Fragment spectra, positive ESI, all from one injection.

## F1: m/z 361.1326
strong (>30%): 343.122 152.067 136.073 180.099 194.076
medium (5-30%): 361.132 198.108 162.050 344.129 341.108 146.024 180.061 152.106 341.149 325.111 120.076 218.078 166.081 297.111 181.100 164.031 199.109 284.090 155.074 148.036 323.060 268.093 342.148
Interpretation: Ranked ion formulas (unconfirmed): C17H21N4O3S+, score 0.33. Mass differences fit H2O to 343.122, 2 H2O to 325.111. It comes off at 3.9 min.

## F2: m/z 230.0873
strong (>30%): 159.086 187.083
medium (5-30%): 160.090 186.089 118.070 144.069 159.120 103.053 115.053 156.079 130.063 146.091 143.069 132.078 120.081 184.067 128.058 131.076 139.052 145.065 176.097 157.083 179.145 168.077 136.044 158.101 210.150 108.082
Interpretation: Mass differences fit HNCO to 187.083. Small ions: 108.082 C7H10N+. It comes off at 3.9 min.

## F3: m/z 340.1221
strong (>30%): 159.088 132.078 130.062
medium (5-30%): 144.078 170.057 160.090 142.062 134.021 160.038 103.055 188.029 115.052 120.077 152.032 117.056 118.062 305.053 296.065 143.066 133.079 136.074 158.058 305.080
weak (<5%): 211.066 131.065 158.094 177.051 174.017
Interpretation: Not annotated. It comes off at 3.9 min.

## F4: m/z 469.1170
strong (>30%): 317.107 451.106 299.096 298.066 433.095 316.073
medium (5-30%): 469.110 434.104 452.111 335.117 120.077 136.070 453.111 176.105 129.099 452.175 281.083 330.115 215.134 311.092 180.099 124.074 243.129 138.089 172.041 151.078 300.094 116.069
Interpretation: Ranked ion formulas (unconfirmed): C22H21N4O6S+, score 0.16. Mass differences fit H2O to 451.106, 2 H2O to 433.095. It comes off at 4.0 min.

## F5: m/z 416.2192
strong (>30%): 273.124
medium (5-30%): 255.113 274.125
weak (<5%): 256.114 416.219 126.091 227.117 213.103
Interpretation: Best ion formula, uncertain: C22H30N3O5+. Estimated probability 0.62. It comes off at 4.0 min.
Peaks:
416.219 = C22H30N3O5+ precursor
273.124 = C15H17N2O3+ (C7H13NO2 lost)
255.113 = C15H15N2O2+ (C7H15NO3 lost)

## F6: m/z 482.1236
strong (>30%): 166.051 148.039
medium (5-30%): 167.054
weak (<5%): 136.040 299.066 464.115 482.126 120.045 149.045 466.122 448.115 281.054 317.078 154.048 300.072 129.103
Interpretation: Ranked ion formulas (unconfirmed): C21H25NO10P+, score 0.66; C20H24N3O9S+, score 0.11. Top candidate: [M+H]+ of C21H24NO10P. Under C21H25NO10P+: assigned ions: 464.115 C21H23NO9P+, 166.051 C8H8NO3+, 148.039 C8H6NO2+, 136.040 C7H6NO2+, 120.045 C7H6NO+. It comes off at 4.1 min.

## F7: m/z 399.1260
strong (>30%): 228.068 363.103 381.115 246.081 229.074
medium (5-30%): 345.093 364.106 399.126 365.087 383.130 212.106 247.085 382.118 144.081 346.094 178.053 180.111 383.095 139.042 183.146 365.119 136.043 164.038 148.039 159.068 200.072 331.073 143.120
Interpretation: Mass differences fit H2O to 381.115, 2 H2O to 363.103, 3 H2O to 345.093. Small ions: 143.120 C7H15N2O+. It comes off at 4.1 min.

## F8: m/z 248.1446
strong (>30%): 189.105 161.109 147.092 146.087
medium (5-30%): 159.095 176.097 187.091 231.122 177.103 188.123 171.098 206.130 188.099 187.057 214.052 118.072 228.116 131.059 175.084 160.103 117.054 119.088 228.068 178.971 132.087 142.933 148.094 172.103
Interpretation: Ranked ion formulas (unconfirmed): C10H22N3O2S+, score 0.31. Mass differences fit C2H4O2 to 188.123. It comes off at 4.1 min.

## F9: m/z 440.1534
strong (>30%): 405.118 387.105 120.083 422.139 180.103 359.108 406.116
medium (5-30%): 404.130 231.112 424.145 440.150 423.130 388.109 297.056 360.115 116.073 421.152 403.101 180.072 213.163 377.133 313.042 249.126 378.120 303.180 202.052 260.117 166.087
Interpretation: Ranked ion formulas (unconfirmed): C24H26NO5S+, score 0.34; C24H24ClFN3O2+, score 0.25. Mass differences fit NH3 to 423.130, H2O + NH3 to 405.118, 2 H2O to 404.130. Small ions: 116.073 C5H10NO2+. It comes off at 4.2 min.

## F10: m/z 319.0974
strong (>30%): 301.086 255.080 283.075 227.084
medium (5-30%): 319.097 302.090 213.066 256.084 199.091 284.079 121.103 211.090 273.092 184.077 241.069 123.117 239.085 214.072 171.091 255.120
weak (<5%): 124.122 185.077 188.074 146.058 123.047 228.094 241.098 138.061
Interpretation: Mass differences fit H2O to 301.086, 2 H2O to 283.075, CH2O2 + H2O to 255.080. It comes off at 4.2 min.

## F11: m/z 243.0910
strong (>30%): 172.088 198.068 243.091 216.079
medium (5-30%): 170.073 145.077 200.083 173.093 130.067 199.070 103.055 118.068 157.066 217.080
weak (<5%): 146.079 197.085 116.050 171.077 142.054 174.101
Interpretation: Likely lumichrome, Cc1cc2nc3[nH]c(=O)[nH]c(=O)c3nc2cc1C (C12H10N4O2, [M+H]+). Class: Pteridines and derivatives. Estimated probability 0.89. It comes off at 4.3 min.
Peaks:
216.079 = C11H10N3O2+ (HCN lost)
200.083 = C11H10N3O+ (HNCO lost)
198.068 = C11H8N3O+ (CH3NO lost)
172.088 = C10H10N3+ (C2HNO2 lost)
145.077 = C9H9N2+ (C3H2N2O2 lost)
130.067 = C9H8N+ (C3H3N3O2 lost)
103.055 = C8H7+ (C4H4N4O2 lost)
Structure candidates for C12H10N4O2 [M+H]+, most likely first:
lumichrome, Cc1cc2nc3[nH]c(=O)[nH]c(=O)c3nc2cc1C 89%
other 11%

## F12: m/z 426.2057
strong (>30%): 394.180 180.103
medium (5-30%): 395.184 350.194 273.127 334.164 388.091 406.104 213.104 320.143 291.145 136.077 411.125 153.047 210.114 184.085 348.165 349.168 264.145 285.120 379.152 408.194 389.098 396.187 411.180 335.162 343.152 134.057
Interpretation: Ranked ion formulas (unconfirmed): C20H32N3O5S+, score 0.18; C16H32N3O10+, score 0.09. Mass differences fit H2O to 408.194, CH4O to 394.180. It comes off at 4.4 min.

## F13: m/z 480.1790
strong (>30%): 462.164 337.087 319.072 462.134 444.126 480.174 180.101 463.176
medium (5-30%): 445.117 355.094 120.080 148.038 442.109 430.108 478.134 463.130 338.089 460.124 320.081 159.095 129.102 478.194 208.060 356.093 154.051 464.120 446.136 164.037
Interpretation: Ranked ion formulas (unconfirmed): C23H25F3N3O5+, score 0.25. It comes off at 4.4 min.

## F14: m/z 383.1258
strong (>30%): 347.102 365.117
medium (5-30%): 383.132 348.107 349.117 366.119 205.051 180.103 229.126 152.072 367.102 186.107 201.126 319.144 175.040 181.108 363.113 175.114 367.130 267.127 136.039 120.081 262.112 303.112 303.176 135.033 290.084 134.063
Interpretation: Ranked ion formulas (unconfirmed): C17H20FN2O7+, score 0.23. Mass differences fit H2O to 365.117, 2 H2O to 347.102. It comes off at 4.5 min.

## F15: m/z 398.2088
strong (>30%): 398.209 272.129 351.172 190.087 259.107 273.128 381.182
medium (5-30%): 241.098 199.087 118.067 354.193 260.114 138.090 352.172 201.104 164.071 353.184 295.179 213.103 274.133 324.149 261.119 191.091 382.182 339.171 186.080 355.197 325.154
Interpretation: Likely formula C22H27N3O4 ([M+H]+, ion C22H28N3O4+). This scan alone may not settle the call. Estimated probability 0.83. It comes off at 4.5 min.
Peaks:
398.209 = C22H28N3O4+ precursor
381.182 = C22H25N2O4+ (NH3 lost)
353.184 = C21H25N2O3+ (CH3NO lost)
351.172 = C21H23N2O3+ (CH5NO lost)
339.171 = C20H23N2O3+ (C2H5NO lost)
325.154 = C19H21N2O3+ (C3H7NO lost)
295.179 = C19H23N2O+ (C3H5NO3 lost)
273.128 = C20H17O+ (C2H11N3O3 lost)
272.129 = C16H18NO3+ (C6H10N2O lost)
259.107 = C14H15N2O3+ (C8H13NO lost)
241.098 = C14H13N2O2+ (C8H15NO2 lost)
213.103 = C13H13N2O+ (C9H15NO3 lost)
201.104 = C12H13N2O+ (C10H15NO3 lost)
199.087 = C12H11N2O+ (C10H17NO3 lost)
190.087 = C11H12NO2+
164.071 = C9H10NO2+
138.090 = C8H12NO+
118.067 = C8H8N+

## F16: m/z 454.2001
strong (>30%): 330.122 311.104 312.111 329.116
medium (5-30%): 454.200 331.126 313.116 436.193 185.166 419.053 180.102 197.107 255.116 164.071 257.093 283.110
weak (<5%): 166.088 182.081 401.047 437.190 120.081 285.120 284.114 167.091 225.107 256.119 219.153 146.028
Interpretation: Ranked ion formulas (unconfirmed): C21H32N3O6S+, score 0.13. It comes off at 4.7 min.

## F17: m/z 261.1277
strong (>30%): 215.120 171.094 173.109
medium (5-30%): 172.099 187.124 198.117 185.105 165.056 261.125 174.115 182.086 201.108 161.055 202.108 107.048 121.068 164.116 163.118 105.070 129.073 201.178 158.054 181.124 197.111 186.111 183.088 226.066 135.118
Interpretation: Ranked ion formulas (unconfirmed): C11H21N2O3S+, score 0.62. Top candidate: [M+H]+ of C11H20N2O3S. Under C11H21N2O3S+: main product ions: 215.120 C10H19N2OS+, 201.108 C9H17N2OS+, 197.111 C10H17N2S+, 182.086 C6H16NO3S+, 181.124 C11H17O2+, 165.056 C6H13O3S+, 135.118 C10H15+, 129.073 C7H13S+, 121.068 C5H13OS+, 107.048 C7H7O+, 105.070 C8H9+. Mass differences fit C2H4O2 to 201.108. It comes off at 4.8 min.

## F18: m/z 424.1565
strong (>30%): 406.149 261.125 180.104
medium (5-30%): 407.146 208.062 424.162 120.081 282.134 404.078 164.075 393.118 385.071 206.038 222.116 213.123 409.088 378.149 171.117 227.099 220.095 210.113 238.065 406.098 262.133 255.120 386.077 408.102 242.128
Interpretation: Ranked ion formulas (unconfirmed): C24H26NO4S+, score 0.21. Mass differences fit H2O to 406.149, CH5N to 393.118, CH2O2 to 378.149. It comes off at 4.8 min.

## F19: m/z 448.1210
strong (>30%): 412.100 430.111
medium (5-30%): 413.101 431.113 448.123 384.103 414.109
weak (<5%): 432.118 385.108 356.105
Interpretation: Ranked ion formulas (unconfirmed): C28H18NO5+, score 0.59; C22H20F2NO7+, score 0.20. Under C28H18NO5+: fragment formulas: 430.111 C28H16NO4+, 384.103 C27H14NO2+. Mass differences fit H2O to 430.111, 2 H2O to 412.100. It comes off at 4.9 min.

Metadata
Species: Homo sapiens
Instrument: maXis
Study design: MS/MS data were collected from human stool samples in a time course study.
Material: stool
Method: maXis instrument, MS/MS
Project: Human Stool Study from Human Stool
Repository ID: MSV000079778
